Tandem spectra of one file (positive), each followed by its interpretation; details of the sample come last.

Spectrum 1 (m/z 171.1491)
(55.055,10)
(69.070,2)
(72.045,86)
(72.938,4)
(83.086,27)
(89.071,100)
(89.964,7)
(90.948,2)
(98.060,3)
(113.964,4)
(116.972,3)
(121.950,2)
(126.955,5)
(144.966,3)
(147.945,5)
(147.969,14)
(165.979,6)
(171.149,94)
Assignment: Tentatively 3-Cyclohexyl-1,1-dimethylurea, CN(C)C(=O)NC1CCCCC1 (C9H18N2O, [M+H]+). RT = 0.3 min.
Peak assignments: 55.055: C4H7+; 72.045: C3H6NO+ loss of C6H13N; 83.086: C6H11+ loss of C3H8N2O; 89.071: C3H9N2O+ loss of C6H10; 171.149: C9H19N2O+ precursor
Candidates for C9H18N2O [M+H]+, with the chance of each: 3-Cyclohexyl-1,1-dimethylurea, CN(C)C(=O)NC1CCCCC1, p=0.57; something else, p=0.43

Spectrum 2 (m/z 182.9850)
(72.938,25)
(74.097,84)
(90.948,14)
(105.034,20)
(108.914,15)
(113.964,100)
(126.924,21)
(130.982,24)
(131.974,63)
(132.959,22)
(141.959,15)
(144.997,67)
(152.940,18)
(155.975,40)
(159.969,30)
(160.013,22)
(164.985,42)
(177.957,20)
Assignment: Reads as inorganic or metal-containing ion. RT = 0.3 min

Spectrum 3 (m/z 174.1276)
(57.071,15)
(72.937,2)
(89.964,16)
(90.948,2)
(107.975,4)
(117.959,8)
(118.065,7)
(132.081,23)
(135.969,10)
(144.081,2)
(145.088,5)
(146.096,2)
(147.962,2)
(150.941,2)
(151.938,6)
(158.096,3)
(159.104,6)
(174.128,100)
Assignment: C12H16N+; most likely C12H15N as [M+H]+. No structure assigned. RT = 0.3 min.
Peak assignments: 57.071: C4H9+; 118.065: C8H8N+ loss of C4H8; 132.081: C9H10N+ loss of C3H6; 144.081: C10H10N+ loss of C2H6; 145.088: C10H11N+•; 146.096: C10H12N+ loss of C2H4; 158.096: C11H12N+ loss of CH4; 159.104: C11H13N+•; 174.128: C12H16N+ precursor
Candidates for C12H15N [M+H]+, with the chance of each: 2,2,4-Trimethyl-1,2-dihydroquinoline, CC1=CC(C)(C)Nc2ccccc21, p=0.36; 3-tert-butyl-1H-indole, CC(C)(C)c1c[nH]c2ccccc12, p=0.06; 2-tert-butyl-3H-indole, CC(C)(C)C1=Nc2ccccc2C1, p=0.04; something else, p=0.54

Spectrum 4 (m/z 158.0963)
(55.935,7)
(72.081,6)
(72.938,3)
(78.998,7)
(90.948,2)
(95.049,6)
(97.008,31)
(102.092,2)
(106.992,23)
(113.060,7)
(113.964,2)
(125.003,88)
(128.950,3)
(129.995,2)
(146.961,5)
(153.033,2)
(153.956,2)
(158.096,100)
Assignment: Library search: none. Formula: undetermined. RT = 0.3 min

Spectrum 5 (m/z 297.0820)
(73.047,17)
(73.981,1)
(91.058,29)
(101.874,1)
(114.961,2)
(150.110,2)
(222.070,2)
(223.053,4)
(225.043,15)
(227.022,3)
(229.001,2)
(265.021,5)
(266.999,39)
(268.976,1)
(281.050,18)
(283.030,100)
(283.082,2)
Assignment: Reads as iron adduct ion (FeC10H25O4S+). RT = 0.4 min

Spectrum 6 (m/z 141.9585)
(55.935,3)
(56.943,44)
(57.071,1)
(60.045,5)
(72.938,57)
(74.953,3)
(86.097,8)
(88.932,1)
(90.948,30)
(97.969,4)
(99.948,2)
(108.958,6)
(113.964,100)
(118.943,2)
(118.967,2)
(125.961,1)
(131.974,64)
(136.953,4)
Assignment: Reads as inorganic or metal-containing ion. RT = 0.4 min

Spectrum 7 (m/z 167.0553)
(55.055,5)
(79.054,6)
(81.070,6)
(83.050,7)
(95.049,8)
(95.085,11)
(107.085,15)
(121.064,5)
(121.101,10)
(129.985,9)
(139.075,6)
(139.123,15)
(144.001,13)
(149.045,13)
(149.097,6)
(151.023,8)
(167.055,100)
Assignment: Reads as siloxane background ion. This scan alone may not settle the call. RT = 0.4 min

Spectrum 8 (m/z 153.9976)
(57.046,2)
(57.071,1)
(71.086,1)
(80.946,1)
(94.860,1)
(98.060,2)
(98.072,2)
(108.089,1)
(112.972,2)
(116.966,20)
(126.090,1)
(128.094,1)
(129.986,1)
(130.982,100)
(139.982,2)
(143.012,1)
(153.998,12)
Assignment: Reads as inorganic or metal-containing ion. RT = 0.5 min

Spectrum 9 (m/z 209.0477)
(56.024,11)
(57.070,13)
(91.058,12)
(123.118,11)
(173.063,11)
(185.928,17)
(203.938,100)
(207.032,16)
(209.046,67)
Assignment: Reads as inorganic or metal-containing ion. RT = 0.5 min

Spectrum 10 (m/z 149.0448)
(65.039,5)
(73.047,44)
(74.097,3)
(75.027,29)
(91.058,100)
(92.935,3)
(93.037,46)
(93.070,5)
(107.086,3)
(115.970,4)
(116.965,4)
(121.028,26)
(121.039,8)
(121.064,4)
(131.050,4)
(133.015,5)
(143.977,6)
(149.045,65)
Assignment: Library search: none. Formula: undetermined. RT = 0.6 min

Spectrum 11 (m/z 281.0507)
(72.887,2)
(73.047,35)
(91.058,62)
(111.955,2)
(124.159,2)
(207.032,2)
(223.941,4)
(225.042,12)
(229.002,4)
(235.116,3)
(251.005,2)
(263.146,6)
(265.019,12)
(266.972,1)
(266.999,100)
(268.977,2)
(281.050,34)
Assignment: Reads as siloxane background ion. RT = 0.6 min

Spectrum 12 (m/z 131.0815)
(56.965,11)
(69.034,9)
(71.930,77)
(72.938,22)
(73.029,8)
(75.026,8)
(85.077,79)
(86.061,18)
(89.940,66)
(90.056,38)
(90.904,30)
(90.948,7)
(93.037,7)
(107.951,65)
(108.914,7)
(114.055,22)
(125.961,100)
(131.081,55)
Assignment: Ion formula probably C5H11N2O2+. Much of the strong signal is not assigned to this ion. RT = 0.6 min

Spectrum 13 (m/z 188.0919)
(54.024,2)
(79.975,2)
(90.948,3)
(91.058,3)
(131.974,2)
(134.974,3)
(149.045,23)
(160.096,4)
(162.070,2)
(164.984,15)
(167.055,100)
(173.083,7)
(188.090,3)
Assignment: Reads as siloxane background ion. RT = 0.7 min

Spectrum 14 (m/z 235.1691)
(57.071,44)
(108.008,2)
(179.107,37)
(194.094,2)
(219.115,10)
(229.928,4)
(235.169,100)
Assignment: Tentatively 3,5-Ditert-butyl-4-hydroxybenzaldehyde, CC(C)(C)c1cc(C=O)cc(C(C)(C)C)c1O (C15H22O2, [M+H]+). RT = 0.7 min.
Peak assignments: 57.071: C4H9+; 179.107: C11H15O2+ loss of C4H8; 235.169: C15H23O2+ precursor
Candidates for C15H22O2 [M+H]+, with the chance of each: 3,5-Ditert-butyl-4-hydroxybenzaldehyde, CC(C)(C)c1cc(C=O)cc(C(C)(C)C)c1O, p=0.52; 3,5-Di-tert-butylsalicylaldehyde, CC(C)(C)c1cc(C=O)c(O)c(C(C)(C)C)c1, p=0.05; something else, p=0.43

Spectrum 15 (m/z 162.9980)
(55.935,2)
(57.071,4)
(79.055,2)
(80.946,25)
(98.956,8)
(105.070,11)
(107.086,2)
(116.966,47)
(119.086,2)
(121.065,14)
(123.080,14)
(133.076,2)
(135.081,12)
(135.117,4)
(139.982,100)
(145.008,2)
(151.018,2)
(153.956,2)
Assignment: Reads as inorganic or metal-containing ion. RT = 0.8 min

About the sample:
MS platform: Q Exactive HF
Sample: run type: pooled QC
Dataset: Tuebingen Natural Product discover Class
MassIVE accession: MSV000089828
